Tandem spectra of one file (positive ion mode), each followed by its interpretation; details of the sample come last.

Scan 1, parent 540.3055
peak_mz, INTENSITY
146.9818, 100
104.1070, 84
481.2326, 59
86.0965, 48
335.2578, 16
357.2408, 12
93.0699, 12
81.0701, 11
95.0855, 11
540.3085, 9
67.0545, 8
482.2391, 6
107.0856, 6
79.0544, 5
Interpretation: A weak lead: LPC 18:3, C26H48NO7P, [M+Na]+. Eluted at 5.6 min.
Fragment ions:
  540.3085 = C26H48NNaO7P+ precursor
  481.2326 = C23H39NaO7P+ loss of C3H9N
  335.2578 = C21H35O3+
  146.9818 = C2H5NaO4P+
  107.0856 = C8H11+
  104.1070 = C5H14NO+
  95.0855 = C7H11+
  93.0699 = C7H9+
  86.0965 = C5H12N+
  81.0701 = C6H9+
  79.0544 = C6H7+
  67.0545 = C5H7+

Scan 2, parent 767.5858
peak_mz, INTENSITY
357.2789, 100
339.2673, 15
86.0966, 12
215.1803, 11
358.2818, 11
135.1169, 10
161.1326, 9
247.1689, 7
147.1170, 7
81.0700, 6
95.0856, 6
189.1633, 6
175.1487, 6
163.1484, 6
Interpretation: Small ions: 163.1484 C12H19+, 161.1326 C12H17+, 147.1170 C11H15+, 135.1169 C10H15+, 95.0856 C7H11+, 86.0966 C5H12N+, 81.0700 C6H9+. Eluted at 5.6 min.

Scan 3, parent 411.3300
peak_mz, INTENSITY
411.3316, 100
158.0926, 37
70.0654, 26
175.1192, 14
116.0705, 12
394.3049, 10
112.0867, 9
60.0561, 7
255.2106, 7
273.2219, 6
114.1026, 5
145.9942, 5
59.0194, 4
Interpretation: Mass differences fit NH3 to 394.3049. Small ions: 158.0926 C6H12N3O2+, 116.0705 C5H10NO2+, 114.1026 C5H12N3+, 112.0867 C5H10N3+, 70.0654 C4H8N+. Eluted at 5.6 min.

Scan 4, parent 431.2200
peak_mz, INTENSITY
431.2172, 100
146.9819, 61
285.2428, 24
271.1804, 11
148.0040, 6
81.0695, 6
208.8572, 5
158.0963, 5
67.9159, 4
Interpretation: Small ions: 158.0963 C11H12N+, 81.0695 C6H9+. Eluted at 5.5 min.

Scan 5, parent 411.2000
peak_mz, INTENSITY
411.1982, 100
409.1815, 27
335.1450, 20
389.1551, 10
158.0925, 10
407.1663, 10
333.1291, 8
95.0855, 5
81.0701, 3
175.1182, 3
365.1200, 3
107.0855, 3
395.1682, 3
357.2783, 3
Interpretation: Small ions: 158.0925 C6H12N3O2+, 107.0855 C8H11+, 95.0855 C7H11+, 81.0701 C6H9+. Eluted at 5.6 min.

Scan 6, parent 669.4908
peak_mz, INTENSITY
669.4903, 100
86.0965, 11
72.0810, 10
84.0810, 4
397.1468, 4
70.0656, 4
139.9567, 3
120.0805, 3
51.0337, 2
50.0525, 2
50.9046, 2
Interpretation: Small ions: 120.0805 C8H10N+, 86.0965 C5H12N+, 84.0810 C5H10N+, 72.0810 C4H10N+, 70.0656 C4H8N+. Eluted at 5.6 min.

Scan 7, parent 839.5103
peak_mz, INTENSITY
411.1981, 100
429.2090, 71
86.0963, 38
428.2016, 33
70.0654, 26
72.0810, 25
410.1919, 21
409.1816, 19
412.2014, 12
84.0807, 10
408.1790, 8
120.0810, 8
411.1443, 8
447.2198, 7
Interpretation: Small ions: 120.0810 C8H10N+, 86.0963 C5H12N+, 84.0807 C5H10N+, 72.0810 C4H10N+, 70.0654 C4H8N+. Eluted at 5.6 min.

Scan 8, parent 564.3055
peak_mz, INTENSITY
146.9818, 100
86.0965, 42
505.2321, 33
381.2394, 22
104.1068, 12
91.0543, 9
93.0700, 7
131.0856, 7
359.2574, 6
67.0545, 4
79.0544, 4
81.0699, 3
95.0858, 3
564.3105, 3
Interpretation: Likely the lipid LPC 20:5 (C28H48NO7P, [M+Na]+). Eluted at 5.6 min.
Fragment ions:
  564.3105 = C28H48NNaO7P+ precursor
  505.2321 = C25H39NaO7P+ loss of C3H9N
  146.9818 = C2H5NaO4P+
  131.0856 = C10H11+
  104.1068 = C5H14NO+
  93.0700 = C7H9+
  91.0543 = C7H7+
  86.0965 = C5H12N+
  67.0545 = C5H7+

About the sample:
Species: Mus musculus
Instrument: Q Exactive
Preparation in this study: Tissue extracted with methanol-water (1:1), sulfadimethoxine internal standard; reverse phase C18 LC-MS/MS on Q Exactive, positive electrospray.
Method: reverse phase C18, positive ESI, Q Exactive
Extract: methanol-water (1:1)
Material: colon
Dataset: ABX 3D Mouse Plates 1-16
Accession: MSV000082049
